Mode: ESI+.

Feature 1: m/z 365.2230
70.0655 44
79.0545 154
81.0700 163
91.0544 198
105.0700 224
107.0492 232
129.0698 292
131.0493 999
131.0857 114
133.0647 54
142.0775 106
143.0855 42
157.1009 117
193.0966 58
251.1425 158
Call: Best ion formula, uncertain: C23H29N2O2+. Estimated probability 0.81. Elutes at 2.1 min.

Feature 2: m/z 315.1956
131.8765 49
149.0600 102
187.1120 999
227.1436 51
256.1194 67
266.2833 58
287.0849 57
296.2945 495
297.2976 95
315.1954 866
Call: Fragments: 227.1436 C16H19O+, 187.1120 C13H15O+, 149.0600 C9H9O2+. [M+H]+ of C20H26O3; a weak lead is CC(C)c1ccc2c(c1)C(=O)CC1C(C)(C(=O)O)CCCC21C or something close to it. Estimated probability 0.63. Elutes at 2.1 min.
Structure candidates for C20H26O3 [M+H]+, most likely first: CC(C)c1ccc2c(c1)C(=O)CC1C(C)(C(=O)O)CCCC21C: 0.49; not listed: 0.51

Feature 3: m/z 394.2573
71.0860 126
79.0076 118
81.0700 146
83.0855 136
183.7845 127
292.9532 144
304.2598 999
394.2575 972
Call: Best ion formula, uncertain: C20H37NNaO5+. Another ion of the same compound would help confirm this. Estimated probability 0.71. Elutes at 2.2 min.

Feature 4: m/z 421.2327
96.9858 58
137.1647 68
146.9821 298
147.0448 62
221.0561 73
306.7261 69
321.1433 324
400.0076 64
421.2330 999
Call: Fragment formulas: 321.1433 C12H27NaO6P+, 221.0561 C6H15NaO5P+, 147.0448 C9H7O2+, 146.9821 C2H5NaO4P+. [M+Na]+ of C18H39O7P; best candidate, uncertain: Tri(butoxyethyl)phosphate, CCCCOCCOP(=O)(OCCOCCCC)OCCOCCCC. Class: Organic phosphoric acids and derivatives. Estimated probability 0.65. Elutes at 2.3 min.
Structure candidates for C18H39O7P [M+Na]+, most likely first: Tri(butoxyethyl)phosphate, CCCCOCCOP(=O)(OCCOCCCC)OCCOCCCC: 0.72; not listed: 0.28

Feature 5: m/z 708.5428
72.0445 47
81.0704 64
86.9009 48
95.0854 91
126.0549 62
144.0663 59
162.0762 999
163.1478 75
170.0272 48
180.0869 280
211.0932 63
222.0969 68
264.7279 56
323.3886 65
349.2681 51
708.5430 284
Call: Fragments: 180.0869 C6H14NO5+, 162.0762 C6H12NO4+, 95.0854 C7H11+. Likely Bacteriohopanetetrol carbapseudopentose ether, CC(CCC(O)C(O)C(O)COC1C(N)C(O)C(O)C1(O)CO)C1CCC2(C)C1CCC1(C)C2CCC2C3(C)CCCC(C)(C)C3CCC21C or a close isomer (C41H73NO8, [M+H]+). Class: Prenol lipids. Estimated probability 0.86. Elutes at 2.3 min.
Structure candidates for C41H73NO8 [M+H]+, most likely first: Bacteriohopanetetrol carbapseudopentose ether, CC(CCC(O)C(O)C(O)COC1C(N)C(O)C(O)C1(O)CO)C1CCC2(C)C1CCC1(C)C2CCC2C3(C)CCCC(C)(C)C3CCC21C: 0.30; Bacteriohopanetetrol glucosamine, CC(CCC(O)C(O)C(O)COC1OC(CO)C(O)C(O)C1N)C1CCC2(C)C1CCC1(C)C2CCC2C3(C)CCCC(C)(C)C3CCC21C: 0.04; not listed: 0.66

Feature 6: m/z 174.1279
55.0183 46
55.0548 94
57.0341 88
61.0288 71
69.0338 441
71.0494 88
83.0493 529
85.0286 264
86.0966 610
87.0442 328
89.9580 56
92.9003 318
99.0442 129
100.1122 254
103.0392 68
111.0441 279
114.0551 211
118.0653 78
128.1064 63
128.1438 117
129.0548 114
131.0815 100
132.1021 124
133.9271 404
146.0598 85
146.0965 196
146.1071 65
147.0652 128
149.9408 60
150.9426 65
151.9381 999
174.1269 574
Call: Precursor loses C2H4 to 146.0965. Best ion formula, uncertain: C12H16N+. The call may need more than this one scan. Some main peaks are unassigned, so the spectrum may be mixed. Elutes at 2.3 min.

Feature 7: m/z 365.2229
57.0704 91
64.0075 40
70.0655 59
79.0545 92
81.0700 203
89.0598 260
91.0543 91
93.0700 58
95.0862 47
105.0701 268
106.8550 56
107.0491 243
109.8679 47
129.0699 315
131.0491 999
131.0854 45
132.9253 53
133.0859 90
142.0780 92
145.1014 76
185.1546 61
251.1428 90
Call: Peaks explained: 131.0491 C9H7O+, 129.0699 C10H9+, 107.0491 C7H7O+, 105.0701 C8H9+. Best ion formula, uncertain: C23H29N2O2+. Estimated probability 0.81. Elutes at 2.5 min.

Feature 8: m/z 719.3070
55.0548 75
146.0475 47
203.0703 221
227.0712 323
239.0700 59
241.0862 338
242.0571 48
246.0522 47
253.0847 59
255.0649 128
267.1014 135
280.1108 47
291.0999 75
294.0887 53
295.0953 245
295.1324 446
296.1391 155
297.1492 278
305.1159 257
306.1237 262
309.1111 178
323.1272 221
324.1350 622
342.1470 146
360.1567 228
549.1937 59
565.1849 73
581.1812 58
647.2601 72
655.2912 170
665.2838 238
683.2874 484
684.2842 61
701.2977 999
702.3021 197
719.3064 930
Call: Precursor loses H2O to 701.2977, 2 H2O to 683.2874, CH2O2 + H2O to 655.2912. Best ion formula, uncertain: C40H47O12+. Estimated probability 0.58. Elutes at 2.5 min.
Structure candidates for C40H46O12 [M+H]+, most likely first: Mycopyranone, CCC(C)CCC1OC(=O)c2c(cc3cc(OC)c(-c4c(OC)cc5cc6c(c(O)c5c4O)C(=O)OC(CCC(C)CC)C6O)c(O)c3c2O)C1O: 0.29; not listed: 0.71

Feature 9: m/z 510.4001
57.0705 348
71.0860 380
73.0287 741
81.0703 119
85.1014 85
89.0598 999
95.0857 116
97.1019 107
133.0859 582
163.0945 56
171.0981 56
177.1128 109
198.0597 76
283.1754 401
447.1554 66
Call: Ion C26H56NO8+, likely [M+NH4]+ of C26H52O8; structure open. Estimated probability 0.88. Elutes at 2.6 min.
Structure candidates for C26H52O8 [M+NH4]+, most likely first: CCCCCCCCCCCCCC(=O)OCCOCCOCCOCCOCCOCCO: 0.30; not listed: 0.70

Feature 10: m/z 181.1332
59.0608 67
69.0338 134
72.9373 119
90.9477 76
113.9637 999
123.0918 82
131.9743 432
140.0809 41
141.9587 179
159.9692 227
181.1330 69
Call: By mass alone: 123.0918 C7H11N2+, 69.0338 C4H5O+, 59.0608 C2H7N2+. Elutes at 2.8 min.

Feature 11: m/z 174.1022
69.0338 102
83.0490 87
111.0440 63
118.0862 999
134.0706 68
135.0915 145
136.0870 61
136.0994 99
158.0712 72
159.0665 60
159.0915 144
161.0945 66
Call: By mass alone: 159.0915 C10H11N2+, 158.0712 C9H8N3+, 136.0870 C7H10N3+. Elutes at 2.8 min.

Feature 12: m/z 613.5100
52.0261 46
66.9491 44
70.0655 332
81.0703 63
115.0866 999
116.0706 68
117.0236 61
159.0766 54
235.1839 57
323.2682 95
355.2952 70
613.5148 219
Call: By mass alone: 159.0766 C6H11N2O3+, 116.0706 C5H10NO2+, 115.0866 C5H11N2O+, 81.0703 C6H9+, 70.0655 C4H8N+. Elutes at 2.9 min.

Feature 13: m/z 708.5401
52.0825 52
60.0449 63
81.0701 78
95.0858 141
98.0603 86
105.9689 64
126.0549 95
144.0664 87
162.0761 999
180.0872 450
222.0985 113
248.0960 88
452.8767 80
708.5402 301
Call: Likely Bacteriohopanetetrol carbapseudopentose ether, CC(CCC(O)C(O)C(O)COC1C(N)C(O)C(O)C1(O)CO)C1CCC2(C)C1CCC1(C)C2CCC2C3(C)CCCC(C)(C)C3CCC21C or a close isomer (C41H73NO8, [M+H]+). Class: Prenol lipids. Estimated probability 0.89. Elutes at 3.1 min.
Structure candidates for C41H73NO8 [M+H]+, most likely first: Bacteriohopanetetrol carbapseudopentose ether, CC(CCC(O)C(O)C(O)COC1C(N)C(O)C(O)C1(O)CO)C1CCC2(C)C1CCC1(C)C2CCC2C3(C)CCCC(C)(C)C3CCC21C: 0.31; Bacteriohopanetetrol glucosamine, CC(CCC(O)C(O)C(O)COC1OC(CO)C(O)C(O)C1N)C1CCC2(C)C1CCC1(C)C2CCC2C3(C)CCCC(C)(C)C3CCC21C: 0.04; not listed: 0.65

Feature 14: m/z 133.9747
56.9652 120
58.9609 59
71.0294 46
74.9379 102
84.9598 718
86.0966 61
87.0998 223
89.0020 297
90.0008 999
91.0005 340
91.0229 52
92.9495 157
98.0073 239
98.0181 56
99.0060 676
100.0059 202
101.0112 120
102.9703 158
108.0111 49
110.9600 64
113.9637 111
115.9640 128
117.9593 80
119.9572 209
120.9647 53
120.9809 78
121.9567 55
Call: Precursor loses H2O to 115.9640. Elutes at 3.4 min.

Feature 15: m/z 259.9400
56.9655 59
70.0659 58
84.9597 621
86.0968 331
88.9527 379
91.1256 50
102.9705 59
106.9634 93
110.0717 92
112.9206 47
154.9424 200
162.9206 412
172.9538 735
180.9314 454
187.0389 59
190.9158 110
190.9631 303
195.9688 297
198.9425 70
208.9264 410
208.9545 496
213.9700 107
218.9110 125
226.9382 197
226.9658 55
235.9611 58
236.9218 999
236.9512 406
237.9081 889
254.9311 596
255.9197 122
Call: Reads as inorganic or metal-containing ion. Estimated probability 0.80. Elutes at 3.5 min.

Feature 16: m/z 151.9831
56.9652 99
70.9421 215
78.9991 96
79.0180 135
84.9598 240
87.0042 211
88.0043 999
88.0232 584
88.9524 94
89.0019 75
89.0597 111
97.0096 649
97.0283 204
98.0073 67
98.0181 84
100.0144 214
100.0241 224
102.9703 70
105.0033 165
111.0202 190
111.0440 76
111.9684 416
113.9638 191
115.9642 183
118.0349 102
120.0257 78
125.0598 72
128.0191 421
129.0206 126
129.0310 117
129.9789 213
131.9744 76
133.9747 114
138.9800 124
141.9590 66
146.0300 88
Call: No annotation. Elutes at 3.5 min.

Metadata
Acquired on: Q Exactive
Study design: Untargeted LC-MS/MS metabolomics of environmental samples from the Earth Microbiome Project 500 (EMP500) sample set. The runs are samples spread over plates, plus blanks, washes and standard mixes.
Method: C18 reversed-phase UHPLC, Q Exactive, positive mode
Run type: blank
Data set: EMP 500 Metabolomics
